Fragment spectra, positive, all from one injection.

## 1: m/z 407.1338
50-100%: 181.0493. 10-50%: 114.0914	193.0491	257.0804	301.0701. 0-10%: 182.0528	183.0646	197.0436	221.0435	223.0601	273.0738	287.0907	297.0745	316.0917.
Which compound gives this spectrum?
Formula: undetermined. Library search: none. It comes off at 189 s.

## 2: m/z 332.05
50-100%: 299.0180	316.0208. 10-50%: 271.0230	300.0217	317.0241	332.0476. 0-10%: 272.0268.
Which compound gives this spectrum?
Ion formula probably C16H11O8+. What was isolated is the M+1 isotope of that ion. It comes off at 183 s.

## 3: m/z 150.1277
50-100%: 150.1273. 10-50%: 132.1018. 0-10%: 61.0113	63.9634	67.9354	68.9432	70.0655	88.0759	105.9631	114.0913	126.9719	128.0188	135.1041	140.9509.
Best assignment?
By mass alone: 70.0655 C4H8N+. Often a marker: 70.0655 (proline immonium); isomers are possible. Formula: undetermined. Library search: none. It comes off at 188 s.

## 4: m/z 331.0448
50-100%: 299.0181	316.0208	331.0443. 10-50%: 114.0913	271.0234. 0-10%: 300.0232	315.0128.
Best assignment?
Formula: undetermined. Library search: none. It comes off at 190 s.

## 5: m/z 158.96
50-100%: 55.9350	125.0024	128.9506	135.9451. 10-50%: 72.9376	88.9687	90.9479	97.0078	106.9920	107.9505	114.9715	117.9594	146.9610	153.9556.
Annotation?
Reads as inorganic or metal-containing ion. It comes off at 183 s.

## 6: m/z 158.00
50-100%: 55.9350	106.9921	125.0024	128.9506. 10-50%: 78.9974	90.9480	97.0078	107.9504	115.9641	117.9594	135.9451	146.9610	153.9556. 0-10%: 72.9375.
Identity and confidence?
Reads as inorganic or metal-containing ion. It comes off at 184 s.

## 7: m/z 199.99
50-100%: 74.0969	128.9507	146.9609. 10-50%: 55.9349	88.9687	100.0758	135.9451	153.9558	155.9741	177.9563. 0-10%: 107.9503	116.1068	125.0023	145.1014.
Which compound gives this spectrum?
Probably not a sample metabolite as such: iron adduct ion, FeC4H13O3Cl+. It comes off at 187 s.

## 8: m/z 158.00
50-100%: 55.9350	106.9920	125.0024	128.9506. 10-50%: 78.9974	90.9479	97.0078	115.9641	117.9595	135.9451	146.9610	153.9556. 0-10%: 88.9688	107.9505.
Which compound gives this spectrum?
Reads as inorganic or metal-containing ion. It comes off at 188 s.

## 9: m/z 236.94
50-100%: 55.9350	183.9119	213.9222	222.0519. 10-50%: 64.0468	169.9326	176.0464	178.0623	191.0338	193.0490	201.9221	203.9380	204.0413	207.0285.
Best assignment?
Probably not a sample metabolite as such: iron adduct ion, FeC9H6O2Cl+. It comes off at 189 s.

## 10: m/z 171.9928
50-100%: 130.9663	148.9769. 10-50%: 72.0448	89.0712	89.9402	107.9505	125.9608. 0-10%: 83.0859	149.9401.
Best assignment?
Reads as inorganic or metal-containing ion. It comes off at 185 s.

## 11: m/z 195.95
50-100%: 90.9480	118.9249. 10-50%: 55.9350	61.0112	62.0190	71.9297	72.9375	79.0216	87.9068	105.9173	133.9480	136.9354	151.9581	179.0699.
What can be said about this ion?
Reads as inorganic or metal-containing ion. It comes off at 185 s.

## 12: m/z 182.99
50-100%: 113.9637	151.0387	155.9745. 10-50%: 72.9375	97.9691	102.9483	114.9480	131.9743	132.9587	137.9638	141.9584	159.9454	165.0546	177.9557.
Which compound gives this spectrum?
Reads as inorganic or metal-containing ion. It comes off at 190 s.

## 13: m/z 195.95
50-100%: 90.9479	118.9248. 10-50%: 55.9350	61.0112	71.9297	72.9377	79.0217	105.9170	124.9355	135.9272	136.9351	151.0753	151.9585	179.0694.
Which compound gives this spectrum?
Reads as inorganic or metal-containing ion. It comes off at 189 s.

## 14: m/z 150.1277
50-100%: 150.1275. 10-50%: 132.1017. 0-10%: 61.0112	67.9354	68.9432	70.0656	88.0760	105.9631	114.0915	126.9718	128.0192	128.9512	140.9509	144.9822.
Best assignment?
By mass alone: 70.0656 C4H8N+. Often a marker: 70.0656 (proline immonium); isomers are possible. Formula: undetermined. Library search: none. It comes off at 185 s.

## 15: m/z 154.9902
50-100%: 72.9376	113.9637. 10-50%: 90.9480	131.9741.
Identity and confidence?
Reads as inorganic or metal-containing ion. It comes off at 184 s.

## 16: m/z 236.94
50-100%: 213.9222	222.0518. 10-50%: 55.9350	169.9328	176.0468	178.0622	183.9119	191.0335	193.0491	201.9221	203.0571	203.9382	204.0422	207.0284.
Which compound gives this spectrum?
Probably not a sample metabolite as such: iron adduct ion, FeC9H6O2Cl+. It comes off at 185 s.

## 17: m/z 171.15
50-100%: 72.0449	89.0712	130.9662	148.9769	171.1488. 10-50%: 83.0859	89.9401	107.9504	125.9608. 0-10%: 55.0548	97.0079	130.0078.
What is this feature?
By mass alone: 89.0712 C3H9N2O+, 83.0859 C6H11+, 72.0449 C3H6NO+, 55.0548 C4H7+. Formula: undetermined. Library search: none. It comes off at 185 s.

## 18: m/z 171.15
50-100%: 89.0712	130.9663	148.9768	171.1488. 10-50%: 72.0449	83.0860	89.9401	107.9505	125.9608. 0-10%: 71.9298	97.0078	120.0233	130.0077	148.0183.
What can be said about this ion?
By mass alone: 89.0712 C3H9N2O+, 83.0860 C6H11+, 72.0449 C3H6NO+. Formula: undetermined. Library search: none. It comes off at 188 s.

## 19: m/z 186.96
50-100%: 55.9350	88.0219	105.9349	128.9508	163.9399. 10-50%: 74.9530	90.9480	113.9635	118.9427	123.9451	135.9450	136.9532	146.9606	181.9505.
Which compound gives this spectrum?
Reads as inorganic or metal-containing ion. It comes off at 183 s.

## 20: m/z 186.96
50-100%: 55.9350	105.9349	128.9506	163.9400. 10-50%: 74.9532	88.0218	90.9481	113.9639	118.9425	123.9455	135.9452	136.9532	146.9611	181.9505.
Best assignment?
Reads as inorganic or metal-containing ion. It comes off at 187 s.

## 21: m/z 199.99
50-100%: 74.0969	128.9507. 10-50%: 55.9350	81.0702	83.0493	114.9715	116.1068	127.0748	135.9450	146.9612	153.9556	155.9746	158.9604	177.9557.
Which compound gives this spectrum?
Probably not a sample metabolite as such: iron adduct ion, FeC4H13O3Cl+. It comes off at 184 s.

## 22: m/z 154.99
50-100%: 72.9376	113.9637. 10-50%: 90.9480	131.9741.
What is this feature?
Reads as inorganic or metal-containing ion. It comes off at 188 s.

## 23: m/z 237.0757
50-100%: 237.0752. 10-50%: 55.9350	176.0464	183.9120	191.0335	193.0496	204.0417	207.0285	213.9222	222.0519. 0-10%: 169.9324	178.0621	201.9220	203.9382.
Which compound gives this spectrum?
Formula: undetermined. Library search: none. It comes off at 185 s.

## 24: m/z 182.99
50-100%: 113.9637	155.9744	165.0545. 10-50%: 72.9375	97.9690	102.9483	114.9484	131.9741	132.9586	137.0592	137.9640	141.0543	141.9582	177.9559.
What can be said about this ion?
Reads as inorganic or metal-containing ion. It comes off at 186 s.

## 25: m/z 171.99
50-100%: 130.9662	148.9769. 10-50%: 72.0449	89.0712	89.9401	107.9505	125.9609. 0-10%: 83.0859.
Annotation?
Reads as inorganic or metal-containing ion. It comes off at 189 s.

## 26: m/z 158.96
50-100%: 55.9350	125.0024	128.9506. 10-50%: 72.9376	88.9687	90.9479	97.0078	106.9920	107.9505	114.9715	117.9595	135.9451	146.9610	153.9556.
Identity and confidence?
Reads as inorganic or metal-containing ion. It comes off at 190 s.

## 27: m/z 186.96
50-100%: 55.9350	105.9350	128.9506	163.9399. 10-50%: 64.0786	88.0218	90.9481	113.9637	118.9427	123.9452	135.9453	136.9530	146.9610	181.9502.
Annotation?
Reads as inorganic or metal-containing ion. It comes off at 191 s.

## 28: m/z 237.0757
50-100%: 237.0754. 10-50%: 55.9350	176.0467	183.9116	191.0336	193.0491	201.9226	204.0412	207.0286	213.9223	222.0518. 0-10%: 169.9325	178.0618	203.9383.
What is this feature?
Formula: undetermined. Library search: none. It comes off at 188 s.

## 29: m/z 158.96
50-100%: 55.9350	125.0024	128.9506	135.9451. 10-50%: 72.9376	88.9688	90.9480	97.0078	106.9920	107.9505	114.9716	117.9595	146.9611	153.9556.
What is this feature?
Reads as inorganic or metal-containing ion. It comes off at 186 s.

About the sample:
Species: Euphorbiaceae
Instrument: Q-Exactive Plus
Preparation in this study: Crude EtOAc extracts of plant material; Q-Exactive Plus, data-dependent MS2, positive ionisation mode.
Material: plant crude extract
Setting: New Caledonia
Extract: ethyl acetate
Method: Q-Exactive Plus, ddMS2, positive mode
Dataset: New Caledonian Euphorbiaceae part1
